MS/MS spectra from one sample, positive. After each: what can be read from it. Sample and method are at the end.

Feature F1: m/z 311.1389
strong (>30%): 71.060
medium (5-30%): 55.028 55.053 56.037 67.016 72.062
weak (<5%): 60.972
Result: Ion C18H19N2O3+, likely [M+H]+ of C18H18N2O3; structure open. This scan alone may not settle the call. Confidence 0.83. Eluted at 1.4 min.
Annotated peaks: 55.028: C2H3N2+; 55.053: C4H7+; 67.016: C4H3O+; 71.060: C3H7N2+
Candidates for C18H18N2O3 [M+H]+, with the chance of each: cyclo(L-Tyr-Phe), O=C1NC(Cc2ccc(O)cc2)C(=O)NC1Cc1ccccc1 (27%); none of these (73%)

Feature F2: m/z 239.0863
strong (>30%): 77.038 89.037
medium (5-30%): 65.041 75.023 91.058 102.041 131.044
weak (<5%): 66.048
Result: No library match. Tentative formulas, best first: C7H15N2O7+ (score 0.23, explains 81%). Eluted at 1.4 min.

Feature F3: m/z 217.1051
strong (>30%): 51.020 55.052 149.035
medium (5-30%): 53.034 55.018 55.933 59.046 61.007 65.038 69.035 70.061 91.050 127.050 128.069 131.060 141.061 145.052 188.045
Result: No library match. Formula: undetermined. Mass differences fit C6H10O5 to 55.052. By mass alone: 55.018 C3H3O+. Eluted at 1.4 min.

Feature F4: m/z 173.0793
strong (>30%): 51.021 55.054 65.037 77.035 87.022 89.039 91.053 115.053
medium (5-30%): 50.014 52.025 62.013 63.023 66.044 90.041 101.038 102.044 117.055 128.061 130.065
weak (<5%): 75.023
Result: Ion C8H13O4+, likely [M+H]+ of C8H12O4; structure open. This scan alone may not settle the call. Confidence 0.78. Eluted at 1.4 min.
Annotated peaks: 51.021: C4H3+; 55.054: C4H7+; 63.023: C5H3+; 65.037: C5H5+; 89.039: C7H5+ (loss of CH8O4); 91.053: C7H7+ (loss of CH6O4); 101.038: C8H5+ (loss of H8O4); 117.055: C5H9O3+ (loss of C3H4O)
Candidates for C8H12O4 [M+H]+, with the chance of each: 1,4-Cyclohexanedicarboxylic acid, O=C(O)C1CCC(C(=O)O)CC1 (19%); O=C1CC2C(CC(O)C2CO)O1 (4%); none of these (77%)

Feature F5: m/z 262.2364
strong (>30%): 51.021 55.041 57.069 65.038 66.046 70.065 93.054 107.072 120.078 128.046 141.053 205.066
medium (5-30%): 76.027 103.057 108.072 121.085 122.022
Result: Ion C14H32NO3+, likely [M+H]+ of C14H31NO3; structure open. This scan alone may not settle the call. Confidence 0.83. Eluted at 1.4 min.
Annotated peaks: 57.069: C4H9+; 65.038: C5H5+; 70.065: C4H8N+; 93.054: C3H9O3+; 121.085: C5H13O3+

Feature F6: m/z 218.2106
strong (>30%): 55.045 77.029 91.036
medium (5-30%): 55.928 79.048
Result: Best ion formula, uncertain: C12H28NO2+. Some main peaks are unassigned, so the spectrum may be mixed. Eluted at 1.4 min.

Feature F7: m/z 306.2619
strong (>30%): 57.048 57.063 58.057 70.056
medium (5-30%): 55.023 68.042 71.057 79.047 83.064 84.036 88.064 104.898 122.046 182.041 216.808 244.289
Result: Best ion formula, uncertain: C16H36NO4+. This scan alone may not settle the call. Some main peaks are unassigned, so the spectrum may be mixed. Eluted at 1.5 min.

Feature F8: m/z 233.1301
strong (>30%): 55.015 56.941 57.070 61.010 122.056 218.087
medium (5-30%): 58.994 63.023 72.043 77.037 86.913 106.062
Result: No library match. Formula: undetermined. By mass alone: 72.043 C3H6NO+, 63.023 C5H3+, 57.070 C4H9+. Eluted at 1.5 min.

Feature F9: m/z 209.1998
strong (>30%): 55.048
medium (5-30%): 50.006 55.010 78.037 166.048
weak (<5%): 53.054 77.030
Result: Best ion formula, uncertain: C13H25N2+. This scan alone may not settle the call. Some main peaks are unassigned, so the spectrum may be mixed. Eluted at 1.6 min.

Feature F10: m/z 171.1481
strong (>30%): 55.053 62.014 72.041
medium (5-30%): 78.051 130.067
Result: Ion C9H19N2O+, likely [M+H]+ of C9H18N2O; structure open. This scan alone may not settle the call. Confidence 0.87. Eluted at 1.6 min.
Annotated peaks: 55.053: C4H7+
Candidates for C9H18N2O [M+H]+, with the chance of each: 1-Cyclohexyl-3-ethylurea, CCNC(=O)NC1CCCCC1 (23%); 3-Cyclohexyl-1,1-dimethylurea, CN(C)C(=O)NC1CCCCC1 (7%); none of these (70%)

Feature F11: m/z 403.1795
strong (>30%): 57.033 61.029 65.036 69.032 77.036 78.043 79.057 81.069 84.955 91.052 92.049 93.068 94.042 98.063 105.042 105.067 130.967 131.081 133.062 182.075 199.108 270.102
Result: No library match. Formula: undetermined. By mass alone: 92.049 C6H6N+, 61.029 C2H5O2+, 57.033 C3H5O+. Eluted at 1.7 min.

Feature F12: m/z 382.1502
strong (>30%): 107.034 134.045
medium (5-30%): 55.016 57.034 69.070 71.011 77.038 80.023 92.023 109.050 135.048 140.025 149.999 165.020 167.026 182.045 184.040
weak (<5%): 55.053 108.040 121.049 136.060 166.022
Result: Tentatively CSc1nc(NCC=C(C)C)c2ncn(C3OC(CO)C(O)C3O)c2n1 (C16H23N5O4S, [M+H]+). Confidence 0.62. Eluted at 1.7 min.
Annotated peaks: 55.053: C4H7+; 57.034: C3H5O+; 69.070: C5H9+; 77.038: C6H5+; 80.023: C3H2N3+; 92.023: C4H2N3+; 165.020: C5H9O4S+; 167.026: C7H7N2OS+
Candidates for C16H23N5O4S [M+H]+, with the chance of each: CSc1nc(NCC=C(C)C)c2ncn(C3OC(CO)C(O)C3O)c2n1 (62%); none of these (38%)

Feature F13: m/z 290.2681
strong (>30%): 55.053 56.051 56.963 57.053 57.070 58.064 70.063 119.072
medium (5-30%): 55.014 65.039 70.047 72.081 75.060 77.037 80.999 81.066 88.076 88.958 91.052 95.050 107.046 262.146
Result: Best ion formula, uncertain: C16H36NO3+. Eluted at 1.7 min.

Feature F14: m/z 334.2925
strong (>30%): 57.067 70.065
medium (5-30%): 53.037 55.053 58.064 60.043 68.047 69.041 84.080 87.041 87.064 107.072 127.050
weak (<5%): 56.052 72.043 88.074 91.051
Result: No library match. Formula: undetermined. By mass alone: 84.080 C5H10N+, 70.065 C4H8N+, 60.043 C2H6NO+, 58.064 C3H8N+, 55.053 C4H7+. Often a marker: 70.065 (proline immonium); isomers are possible. Eluted at 1.8 min.

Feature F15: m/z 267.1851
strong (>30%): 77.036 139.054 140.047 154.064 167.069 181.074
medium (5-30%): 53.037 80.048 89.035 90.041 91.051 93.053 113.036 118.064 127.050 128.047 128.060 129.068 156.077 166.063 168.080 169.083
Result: Likely calcium adduct ion: CaC14H29NO+. Confidence 0.55. Eluted at 1.8 min.

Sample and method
Source: Antarctic bacteria
Mass spectrometer: Agilent QTOF
Study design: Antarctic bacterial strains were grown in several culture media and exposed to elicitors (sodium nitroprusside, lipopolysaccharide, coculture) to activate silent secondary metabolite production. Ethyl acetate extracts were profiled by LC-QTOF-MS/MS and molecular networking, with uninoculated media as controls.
Sample metadata: treatment: sodium nitroprusside (SNP); medium: ISP4
Study: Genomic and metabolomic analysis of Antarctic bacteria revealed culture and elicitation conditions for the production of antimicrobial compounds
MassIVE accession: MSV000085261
